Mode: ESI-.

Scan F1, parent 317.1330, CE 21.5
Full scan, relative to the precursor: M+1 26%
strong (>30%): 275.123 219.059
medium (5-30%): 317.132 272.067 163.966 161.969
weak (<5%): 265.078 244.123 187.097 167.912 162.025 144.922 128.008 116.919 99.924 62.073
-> Neutral losses: C2H2O to 275.123. Formula candidates: C17H21N2O2S- 0.42. Retention time: 1.7 min.

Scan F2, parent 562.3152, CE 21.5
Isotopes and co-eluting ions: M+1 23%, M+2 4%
strong (>30%): 502.294 [C25H45NO7P- (C2H4O2 lost)] 277.217 [C18H29O2-]
weak (<5%): 242.080 224.069
-> Ion C27H49NO9P-, likely [M+HCOO]- of C26H48NO7P; structure open. Likely class: Glycerophospholipids. Confidence 0.94. Retention time: 1.7 min.

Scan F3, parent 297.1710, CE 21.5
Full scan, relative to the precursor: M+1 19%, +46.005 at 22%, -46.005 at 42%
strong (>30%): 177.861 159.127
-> Best ion formula, uncertain: C16H25O5-. A better scan would help confirm this. Retention time: 1.7 min.

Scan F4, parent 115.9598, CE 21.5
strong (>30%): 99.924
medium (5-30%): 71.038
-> Likely inorganic or metal-containing ion. A better scan would help confirm this. Confidence 0.78. The spectrum may be mixed. Retention time: 1.7 min.

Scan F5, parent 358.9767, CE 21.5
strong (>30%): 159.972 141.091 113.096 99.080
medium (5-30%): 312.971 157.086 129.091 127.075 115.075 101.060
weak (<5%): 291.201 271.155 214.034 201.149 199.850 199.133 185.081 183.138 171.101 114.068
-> Best ion formula, uncertain: C14H10Cl3N2O3-. The spectrum may be mixed. Retention time: 1.7 min.

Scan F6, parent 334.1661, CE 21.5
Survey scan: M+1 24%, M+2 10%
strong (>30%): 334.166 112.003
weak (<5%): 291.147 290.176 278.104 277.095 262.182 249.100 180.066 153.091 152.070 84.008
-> Best ion formula, uncertain: C18H24NO5-. Retention time: 1.7 min.

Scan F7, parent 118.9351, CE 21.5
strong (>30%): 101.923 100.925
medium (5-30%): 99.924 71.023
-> Likely inorganic or metal-containing ion. A better scan would help confirm this. Confidence 0.78. The spectrum may be mixed. Retention time: 1.8 min.

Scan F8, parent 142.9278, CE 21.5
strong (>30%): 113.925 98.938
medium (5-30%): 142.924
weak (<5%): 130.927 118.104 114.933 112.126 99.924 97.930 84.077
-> Likely inorganic or metal-containing ion. Confidence 0.80. Retention time: 1.7 min.

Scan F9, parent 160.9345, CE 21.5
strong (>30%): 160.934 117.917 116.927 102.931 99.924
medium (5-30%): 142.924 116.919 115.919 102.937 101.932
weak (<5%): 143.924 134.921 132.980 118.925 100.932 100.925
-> Likely inorganic or metal-containing ion. Confidence 0.80. The spectrum may be mixed. Retention time: 1.7 min.

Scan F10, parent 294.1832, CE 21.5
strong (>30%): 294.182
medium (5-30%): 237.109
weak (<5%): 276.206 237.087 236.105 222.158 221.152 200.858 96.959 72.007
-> Composition C14H29O4S-; not identified further. What was isolated is the M+1 isotope of that ion. Retention time: 1.8 min.

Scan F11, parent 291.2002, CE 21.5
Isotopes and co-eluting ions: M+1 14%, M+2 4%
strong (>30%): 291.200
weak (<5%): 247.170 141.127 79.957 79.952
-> Best ion formula, uncertain: C15H31O3S-. A better scan would help confirm this. Retention time: 1.7 min.

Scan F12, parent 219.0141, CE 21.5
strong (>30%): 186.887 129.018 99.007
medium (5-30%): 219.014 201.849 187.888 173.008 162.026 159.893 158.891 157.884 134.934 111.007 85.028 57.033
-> Best ion formula, uncertain: C7H7O8-. Retention time: 1.8 min.

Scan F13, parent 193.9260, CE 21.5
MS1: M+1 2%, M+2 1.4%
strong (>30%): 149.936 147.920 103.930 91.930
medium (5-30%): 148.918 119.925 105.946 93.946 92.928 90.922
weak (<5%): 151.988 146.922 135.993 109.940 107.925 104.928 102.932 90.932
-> Likely inorganic or metal-containing ion. Confidence 0.80. Retention time: 1.7 min.

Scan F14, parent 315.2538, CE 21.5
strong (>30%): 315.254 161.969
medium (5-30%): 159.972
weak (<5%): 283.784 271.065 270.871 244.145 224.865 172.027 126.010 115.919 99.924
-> Best ion formula, uncertain: C18H35O4-. A better scan would help confirm this. The spectrum may be mixed. Retention time: 1.8 min.

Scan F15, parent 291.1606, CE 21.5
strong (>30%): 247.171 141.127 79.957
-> Best ion formula, uncertain: C17H23O4-. The spectrum may be mixed. Retention time: 1.7 min.

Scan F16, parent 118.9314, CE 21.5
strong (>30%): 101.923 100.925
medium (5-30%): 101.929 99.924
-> Likely inorganic or metal-containing ion. Confidence 0.80. The spectrum may be mixed. Retention time: 1.7 min.

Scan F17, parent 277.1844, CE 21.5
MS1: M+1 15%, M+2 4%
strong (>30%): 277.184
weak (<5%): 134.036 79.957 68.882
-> Composition C14H29O3S-; not identified further. A better scan would help confirm this. Retention time: 1.7 min.

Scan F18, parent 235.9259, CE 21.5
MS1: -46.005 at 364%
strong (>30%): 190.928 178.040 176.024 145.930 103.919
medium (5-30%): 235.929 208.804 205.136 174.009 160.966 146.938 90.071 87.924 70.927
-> Likely inorganic or metal-containing ion. Confidence 0.80. Retention time: 1.7 min.

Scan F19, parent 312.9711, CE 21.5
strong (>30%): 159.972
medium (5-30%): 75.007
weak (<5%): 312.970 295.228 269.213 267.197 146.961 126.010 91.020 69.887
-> Tentatively Triclocarban, O=C(Nc1ccc(Cl)cc1)Nc1ccc(Cl)c(Cl)c1 (C13H9Cl3N2O, [M-H]-). Likely class: Benzene and substituted derivatives. This ion alone may not settle the call. Confidence 0.62. The spectrum may be mixed. Retention time: 1.8 min.

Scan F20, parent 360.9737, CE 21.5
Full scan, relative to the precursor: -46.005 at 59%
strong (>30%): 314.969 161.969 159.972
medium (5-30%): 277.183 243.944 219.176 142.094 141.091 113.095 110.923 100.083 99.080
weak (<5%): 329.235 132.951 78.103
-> Best ion formula, uncertain: C14H10Cl3N2O3-. What was isolated is the M+2 isotope of that ion. Retention time: 1.7 min.

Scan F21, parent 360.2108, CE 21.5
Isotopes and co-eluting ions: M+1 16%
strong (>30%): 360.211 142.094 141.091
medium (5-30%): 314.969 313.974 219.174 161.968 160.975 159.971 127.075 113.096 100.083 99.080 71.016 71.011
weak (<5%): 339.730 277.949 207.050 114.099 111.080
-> Best ion formula, uncertain: C18H31O7-. What was isolated is the M+1 isotope of that ion. Retention time: 1.7 min.

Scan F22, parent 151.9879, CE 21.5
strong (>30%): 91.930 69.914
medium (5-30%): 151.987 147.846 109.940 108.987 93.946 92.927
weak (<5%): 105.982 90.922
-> Likely inorganic or metal-containing ion. Confidence 0.80. Retention time: 1.8 min.

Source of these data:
Source: Solanum lycopersicum
MS platform: Thermo Q Exactive Plus Orbitrap
Treatment: control (no waterlogging)
Material: roots
Strain: Moneymaker
Method: C30 reversed phase, negative mode
Extract: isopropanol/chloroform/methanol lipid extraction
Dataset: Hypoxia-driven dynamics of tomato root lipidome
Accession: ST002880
